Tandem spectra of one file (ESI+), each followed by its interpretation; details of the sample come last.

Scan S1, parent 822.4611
58.0658:19[C3H8N+] 70.0659:20[C4H8N+] 71.0862:25[C5H11+] 72.0814:22[C4H10N+] 73.0528:10 79.0550:7[C6H7+] 81.0706:13[C6H9+] 83.0496:33[C5H7O+] 88.0761:40[C4H10NO+] 92.1114:6 93.9686:5 97.0763:16 98.0850:28 98.0970:28[C6H12N+] 99.0810:23[C6H11O+] 99.0925:13 109.0651:100[C7H9O+] 114.0919:28[C6H12NO+] 154.0831:7 156.1015:11[C8H14NO2+] 224.2313:6 224.2529:8 257.1552:6[C17H21O2+] 265.1405:10 334.2887:6 338.0586:6 347.1812:10[C27H23+] 359.1838:7[C19H28NaO5+] 389.1933:34[C20H30NaO6+] 407.2054:19[C20H32NaO7+] 437.7416:6 441.8733:6 535.2516:5[C26H40NaO10+] 580.3098:14[C28H47NNaO10+] 731.4637:6
Interpretation: Ion formula probably C41H69NNaO14+. A better scan would help confirm this. Eluted at 6.9 min.
Ranked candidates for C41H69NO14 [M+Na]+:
  Leucomycin A13, CCCCCC(=O)OC1C(C)OC(OC2C(C)OC(OC3C(CC=O)CC(C)C(O)C=CC=CCC(C)OC(=O)CC(O)C3OC)C(O)C2N(C)C)CC1(C)O: 25%
  CCCCC(=O)OC1C(C)OC(OC2C(C)OC(OC3C(CC=O)CC(C)C(O)C=CC=CCC(C)OC(=O)CC(O)C3OC)C(O)C2N(C)C)CC1(C)OC: 4%
  CCC1CC=CC=CC(O)C(C)CC(CC=O)C(OC2OC(C)C(OC3CC(C)(O)C(OC(=O)CC(C)C)C(C)O3)C(N(C)C)C2O)C(OC)C(O)CC(=O)O1: 3%
  none of these: 68%

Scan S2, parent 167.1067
55.0548:3 56.9653:2 59.0498:3 68.9480:2 79.0548:9[C6H7+ loss of C4H8O2] 81.0705:16[C6H9+ loss of C4H6O2] 84.9602:100 93.0703:30[C7H9+ loss of C3H6O2] 95.0857:11[C7H11+ loss of C3H4O2] 97.0648:6[C6H9O+ loss of C4H6O] 102.9485:4 102.9706:10 105.0701:4[C8H9+ loss of C2H6O2] 105.9156:2 107.0860:7[C8H11+ loss of C2H4O2] 109.0647:3 111.0806:3 115.9703:6 116.1001:2 116.9662:3 119.0901:2 120.0231:2 121.1014:68[C9H13+ loss of CH2O2] 123.1167:2 125.0601:3 129.9855:10 130.9818:4 131.0854:6[C10H11+ loss of 2 H2O] 139.1118:10[C9H15O+ loss of CO] 144.0017:4 144.9646:2 147.8363:2 149.0962:25[C10H13O+ loss of H2O] 167.1066:34[precursor]
Interpretation: C10H15O2+; most likely C10H14O2 as [M+H]+. No structure assigned. Eluted at 6.9 min.

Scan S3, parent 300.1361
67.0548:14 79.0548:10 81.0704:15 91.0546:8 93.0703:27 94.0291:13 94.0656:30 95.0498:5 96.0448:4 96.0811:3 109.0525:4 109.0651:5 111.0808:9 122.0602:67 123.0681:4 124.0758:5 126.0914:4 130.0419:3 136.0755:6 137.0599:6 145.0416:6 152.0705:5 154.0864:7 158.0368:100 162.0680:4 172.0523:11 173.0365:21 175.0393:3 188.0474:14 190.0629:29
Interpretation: Candidate ion formulas, none certain: C14H23NO4P+ (score 0.56, explains 100%); C15H23ClNO3+ (score 0.12, explains 100%). Assuming C14H23NO4P+: fragments: 190.0629 C7H13NO3P+, 188.0474 C7H11NO3P+, 173.0365 C7H10O3P+, 136.0755 C8H10NO+, 124.0758 C7H10NO+, 122.0602 C7H8NO+, 111.0808 C7H11O+, 109.0651 C7H9O+, 96.0448 C5H6NO+, 95.0498 C6H7O+, 94.0656 C6H8N+, 94.0291 C5H4NO+, 93.0703 C7H9+, 91.0546 C7H7+, 81.0704 C6H9+, 79.0548 C6H7+, 67.0548 C5H7+. Eluted at 6.9 min.

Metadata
Instrument: Q Exactive HF
Preparation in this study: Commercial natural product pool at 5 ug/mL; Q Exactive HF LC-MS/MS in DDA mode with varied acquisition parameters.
Dose: 5 ug/mL
Material: commercial natural products pool
Method: DDA, NCE 50
Dataset: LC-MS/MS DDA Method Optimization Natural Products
